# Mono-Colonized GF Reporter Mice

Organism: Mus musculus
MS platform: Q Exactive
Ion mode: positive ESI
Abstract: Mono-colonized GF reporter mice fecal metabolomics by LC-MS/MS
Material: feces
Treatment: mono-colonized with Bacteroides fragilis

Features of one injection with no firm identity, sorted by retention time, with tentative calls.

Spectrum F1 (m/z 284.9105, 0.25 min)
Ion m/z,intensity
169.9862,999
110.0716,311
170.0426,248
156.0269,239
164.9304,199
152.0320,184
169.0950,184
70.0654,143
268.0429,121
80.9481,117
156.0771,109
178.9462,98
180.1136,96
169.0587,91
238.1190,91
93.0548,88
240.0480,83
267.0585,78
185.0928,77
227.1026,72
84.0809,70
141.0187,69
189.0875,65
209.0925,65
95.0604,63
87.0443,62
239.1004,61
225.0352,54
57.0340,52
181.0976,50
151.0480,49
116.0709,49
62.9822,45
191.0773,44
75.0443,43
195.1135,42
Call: By mass alone: 84.0809 C5H10N+, 70.0654 C4H8N+, 57.0340 C3H5O+.

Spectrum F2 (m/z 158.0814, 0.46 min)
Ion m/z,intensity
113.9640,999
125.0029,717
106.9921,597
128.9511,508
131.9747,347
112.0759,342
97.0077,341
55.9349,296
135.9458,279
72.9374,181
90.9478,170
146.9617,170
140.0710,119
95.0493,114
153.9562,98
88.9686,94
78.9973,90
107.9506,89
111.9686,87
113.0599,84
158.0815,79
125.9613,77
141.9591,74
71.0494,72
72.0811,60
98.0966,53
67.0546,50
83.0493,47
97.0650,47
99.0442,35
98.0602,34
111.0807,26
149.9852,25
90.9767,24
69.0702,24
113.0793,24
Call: Mass differences fit H2O to 140.0710, CH2O2 to 112.0759. Fragment formulas: 140.0710 C7H10NO2+, 113.0599 C6H9O2+, 112.0759 C6H10NO+, 95.0493 C6H7O+. Ion C7H12NO3+, likely [M+H]+ of C7H11NO3; structure open. Some main peaks are unassigned, so the spectrum may be mixed.

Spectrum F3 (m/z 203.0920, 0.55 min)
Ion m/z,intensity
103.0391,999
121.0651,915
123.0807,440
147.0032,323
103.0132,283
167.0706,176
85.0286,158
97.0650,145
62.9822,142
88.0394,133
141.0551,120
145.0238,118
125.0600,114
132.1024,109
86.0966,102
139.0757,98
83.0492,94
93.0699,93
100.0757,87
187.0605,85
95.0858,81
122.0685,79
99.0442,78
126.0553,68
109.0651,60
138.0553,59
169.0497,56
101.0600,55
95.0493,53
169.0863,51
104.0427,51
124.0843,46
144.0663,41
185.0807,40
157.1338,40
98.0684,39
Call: Mass differences fit 2 H2O to 167.0706. By mass alone: 103.0391 C4H7O3+, 97.0650 C6H9O+, 85.0286 C4H5O2+.

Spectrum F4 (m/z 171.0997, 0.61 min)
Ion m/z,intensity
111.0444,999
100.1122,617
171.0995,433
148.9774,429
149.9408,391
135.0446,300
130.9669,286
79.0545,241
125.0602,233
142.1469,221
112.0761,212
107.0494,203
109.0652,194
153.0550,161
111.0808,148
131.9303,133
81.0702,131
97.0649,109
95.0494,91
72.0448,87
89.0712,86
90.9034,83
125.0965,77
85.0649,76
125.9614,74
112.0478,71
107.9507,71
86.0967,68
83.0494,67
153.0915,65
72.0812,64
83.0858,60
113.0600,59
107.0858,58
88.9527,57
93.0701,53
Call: By mass alone: 125.0602 C7H9O2+, 112.0761 C6H10NO+, 111.0444 C6H7O2+.

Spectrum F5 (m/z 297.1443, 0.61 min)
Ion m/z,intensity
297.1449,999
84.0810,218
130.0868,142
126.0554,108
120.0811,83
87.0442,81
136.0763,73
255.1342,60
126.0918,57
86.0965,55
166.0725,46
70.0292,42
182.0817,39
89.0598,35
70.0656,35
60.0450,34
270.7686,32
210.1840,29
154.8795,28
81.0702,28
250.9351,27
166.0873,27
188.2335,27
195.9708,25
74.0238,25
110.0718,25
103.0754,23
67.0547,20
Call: Mass differences fit C2H2O to 255.1342. Ion C14H21N2O5+, likely [M+H]+ of C14H20N2O5; structure open. This scan alone may not settle the call.
Ranked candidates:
  11% CC(=O)NC(CCCC[n+]1cc(O)cc(CO)c1)C(=O)O as [M]+
  4% CC(=O)NC(CCCC[n+]1ccc(CO)c(O)c1)C(=O)O as [M]+
  4% CC(=O)NC(CCCCn1cc(O)c(=O)cc1C)C(=O)O as [M+H]+ (in silico)
  81% not listed

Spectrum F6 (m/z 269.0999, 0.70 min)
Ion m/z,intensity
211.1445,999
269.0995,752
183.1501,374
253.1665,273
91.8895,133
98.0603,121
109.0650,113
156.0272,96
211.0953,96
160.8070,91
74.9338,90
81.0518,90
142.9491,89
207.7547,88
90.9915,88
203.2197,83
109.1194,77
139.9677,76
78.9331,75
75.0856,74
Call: By mass alone: 109.0650 C7H9O+, 98.0603 C5H8NO+.

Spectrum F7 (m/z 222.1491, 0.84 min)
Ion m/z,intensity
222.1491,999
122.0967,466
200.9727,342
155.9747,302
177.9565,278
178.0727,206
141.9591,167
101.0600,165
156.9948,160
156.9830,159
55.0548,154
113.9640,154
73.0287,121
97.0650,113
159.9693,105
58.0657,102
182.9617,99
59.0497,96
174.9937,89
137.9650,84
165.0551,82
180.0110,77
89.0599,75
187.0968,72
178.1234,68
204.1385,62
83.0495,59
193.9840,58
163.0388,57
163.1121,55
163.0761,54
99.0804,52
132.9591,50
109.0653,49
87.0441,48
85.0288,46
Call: Mass differences fit H2O to 204.1385, C3H9N to 163.0761. Main product ions: 122.0967 C8H12N+, 101.0600 C5H9O2+, 73.0287 C3H5O2+, 55.0548 C4H7+. Best ion formula, uncertain: C13H20NO2+.

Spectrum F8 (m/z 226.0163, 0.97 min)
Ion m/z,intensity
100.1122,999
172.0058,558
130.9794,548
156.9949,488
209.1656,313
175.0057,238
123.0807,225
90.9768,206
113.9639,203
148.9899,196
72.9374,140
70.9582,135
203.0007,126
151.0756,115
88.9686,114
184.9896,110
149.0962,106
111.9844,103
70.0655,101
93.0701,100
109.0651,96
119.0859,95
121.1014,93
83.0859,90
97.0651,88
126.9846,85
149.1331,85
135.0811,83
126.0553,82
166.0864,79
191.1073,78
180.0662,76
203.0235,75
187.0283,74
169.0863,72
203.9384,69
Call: Reads as iron adduct ion (FeC8H12NO3+).
